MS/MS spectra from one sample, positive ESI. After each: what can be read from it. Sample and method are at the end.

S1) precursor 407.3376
59.0614|195
88.1129|222
89.0604|999
102.1283|256
133.0864|559
177.1123|49
195.1238|562 "C8H19O5+"
239.1496|512 "C10H23O6+"
Identity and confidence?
Likely Laureth-5, CCCCCCCCCCCCOCCOCCOCCOCCOCCO or a close isomer (C22H46O6, [M+H]+). Class: Organooxygen compounds. Confidence 0.70. RT = 1.7 min.
Ranked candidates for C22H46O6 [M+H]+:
Laureth-5, CCCCCCCCCCCCOCCOCCOCCOCCOCCO, p=0.70
other, p=0.30

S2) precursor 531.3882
57.0709|15 "C4H9+"
71.0864|12 "C5H11+"
85.1019|11 "C6H13+"
89.0605|45
119.0860|229 "C9H11+"
121.0655|23 "C8H9O+"
133.0652|43 "C9H9O+"
133.0862|17
165.0912|12 "C10H13O2+"
359.2071|16 "C16H32NaO7+"
360.2116|9
513.3790|21 "C27H54NaO7+ loss of H2O"
514.3820|10
531.3879|999 "precursor"
What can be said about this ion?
Ion C27H56NaO8+, likely [M+Na]+ of C27H56O8; structure open. Class: Organooxygen compounds. Another ion of the same compound would help confirm this. Confidence 0.90. RT = 1.9 min

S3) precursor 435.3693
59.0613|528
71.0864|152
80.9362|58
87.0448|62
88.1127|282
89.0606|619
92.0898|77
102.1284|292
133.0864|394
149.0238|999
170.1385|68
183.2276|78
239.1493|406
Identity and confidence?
Ion C24H51O6+, likely [M+H]+ of C24H50O6; structure open. RT = 2.4 min

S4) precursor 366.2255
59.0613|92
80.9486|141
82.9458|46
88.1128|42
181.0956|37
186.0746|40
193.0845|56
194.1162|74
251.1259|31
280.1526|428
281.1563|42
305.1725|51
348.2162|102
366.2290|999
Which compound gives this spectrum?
Neutral losses: H2O to 348.2162. Fragments with one fitting formula: 88.1128 C5H14N+, 59.0613 C2H7N2+. No formula scored well. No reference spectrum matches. RT = 0.8 min

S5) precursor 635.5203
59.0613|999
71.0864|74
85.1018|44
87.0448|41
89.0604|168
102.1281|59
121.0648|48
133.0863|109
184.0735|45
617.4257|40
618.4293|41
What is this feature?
Fragments with one fitting formula: 102.1281 C6H16N+, 89.0604 C4H9O2+, 71.0864 C5H11+, 59.0613 C2H7N2+. No formula scored well. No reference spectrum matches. RT = 1.8 min

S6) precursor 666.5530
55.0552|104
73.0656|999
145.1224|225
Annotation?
Fragments with one fitting formula: 73.0656 C4H9O+, 55.0552 C4H7+. No formula scored well. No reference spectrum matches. RT = 2.1 min

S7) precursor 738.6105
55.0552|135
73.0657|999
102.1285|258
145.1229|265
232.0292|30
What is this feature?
Fragments with one fitting formula: 145.1229 C8H17O2+, 102.1285 C6H16N+, 73.0657 C4H9O+. Tentative formulas, best first: C40H84NO10+ (score 0.47, explains 64%). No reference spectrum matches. RT = 2.4 min

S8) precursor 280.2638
67.0551|349 "C5H7+"
69.0707|390 "C5H9+"
81.0707|532 "C6H9+"
83.0863|336 "C6H11+"
95.0862|563 "C7H11+"
97.1018|218 "C7H13+"
109.1017|338 "C8H13+"
133.0652|157
133.1015|159 "C10H13+"
149.0236|999
150.0270|241
245.2269|264 "C18H29+ loss of H2O + NH3"
263.2371|227
280.2641|166 "precursor"
What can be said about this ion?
The ion is C18H34NO+. Confidence 0.96. RT = 1.1 min

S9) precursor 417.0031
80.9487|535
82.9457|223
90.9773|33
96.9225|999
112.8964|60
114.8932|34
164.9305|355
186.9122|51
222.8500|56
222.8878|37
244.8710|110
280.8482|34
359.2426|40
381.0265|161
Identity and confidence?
Reads as inorganic or metal-containing ion. Confidence 0.80. RT = 0.7 min

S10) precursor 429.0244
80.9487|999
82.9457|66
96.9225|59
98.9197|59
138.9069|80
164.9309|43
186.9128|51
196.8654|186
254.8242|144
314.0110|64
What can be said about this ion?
Reads as inorganic or metal-containing ion. Confidence 0.80. RT = 0.7 min

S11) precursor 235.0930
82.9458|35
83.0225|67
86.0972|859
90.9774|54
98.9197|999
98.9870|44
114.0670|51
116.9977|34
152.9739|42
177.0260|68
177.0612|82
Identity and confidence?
Ion formula probably C8H15N2O6+. Another ion of the same compound would help confirm this. Some main peaks are unassigned, so the spectrum may be mixed. RT = 0.7 min

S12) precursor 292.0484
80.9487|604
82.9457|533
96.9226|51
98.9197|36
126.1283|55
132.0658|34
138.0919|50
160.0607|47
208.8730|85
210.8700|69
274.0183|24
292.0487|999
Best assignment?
Fragments with one fitting formula: 138.0919 C8H12NO+, 132.0658 C5H10NO3+. No formula scored well. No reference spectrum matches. RT = 0.8 min

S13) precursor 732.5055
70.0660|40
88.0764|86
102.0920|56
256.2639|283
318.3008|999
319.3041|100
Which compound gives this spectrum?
Tentative formulas, best first: C42H70NO9+ (score 0.73, explains 84%). If right, neutral C42H69NO9, [M+H]+. Under C42H70NO9+: fragment formulas: 318.3008 C18H40NO3+, 256.2639 C16H34NO+, 102.0920 C5H12NO+, 88.0764 C4H10NO+, 70.0660 C4H8N+. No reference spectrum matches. RT = 1.0 min

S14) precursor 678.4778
57.0709|101 "C4H9+"
71.0864|307 "C5H11+"
85.1020|211 "C6H13+"
87.0449|204 "C4H7O2+"
89.0605|999 "C4H9O2+"
121.0653|246 "C8H9O+"
133.0864|542 "C6H13O3+"
147.0806|103 "C10H11O+"
165.0917|75 "C10H13O2+"
177.1124|208 "C8H17O4+"
247.2062|263 "C17H27O+"
291.2326|244 "C19H31O2+"
661.4537|294 "C35H65O11+ loss of NH3"
678.4799|353 "precursor"
Which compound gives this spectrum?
Tentatively CC(C)CCCCCCc1ccc(OCCOCCOCCOCCOCCOCCOCCOCCOCCOCCO)cc1 or a related isomer (C35H64O11, [M+NH4]+). Class: Phenol ethers. Confidence 0.52. RT = 1.6 min.
Ranked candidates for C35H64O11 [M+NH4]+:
CCCCCCCCCc1ccc(OCCOCCOCCOCCOCCOCCOCCOCCOCCOCCO)cc1, p=0.29
CCCCCCC(C)(C)c1ccc(OCCOCCOCCOCCOCCOCCOCCOCCOCCOCCO)cc1, p=0.14
CC(C)C(C)CC(C)(C)c1ccc(OCCOCCOCCOCCOCCOCCOCCOCCOCCOCCO)cc1, p=0.06
CC(C)CCCCCCc1ccc(OCCOCCOCCOCCOCCOCCOCCOCCOCCOCCO)cc1, p=0.03
other, p=0.48

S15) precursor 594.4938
55.0552|104 "C4H7+"
73.0657|999 "C4H9O+"
145.1226|178 "C8H17O2+"
Best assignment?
Ion formula probably C32H68NO8+. Confidence 0.52. RT = 1.8 min.
Ranked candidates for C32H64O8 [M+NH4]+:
1,6,11,16,21,26,31,36-octaoxacyclotetracontane, C1CCOCCCCOCCCCOCCCCOCCCCOCCCCOCCCCOCCCCOC1, p=0.32
other, p=0.68

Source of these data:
Species: Homo sapiens
Material: plasma
Extract: chloroform/methanol (2:1)
Method: positive mode (ESI+)
Project: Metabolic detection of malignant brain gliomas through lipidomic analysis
Tags: Malignant brain gliomas, Lipidomics
MassIVE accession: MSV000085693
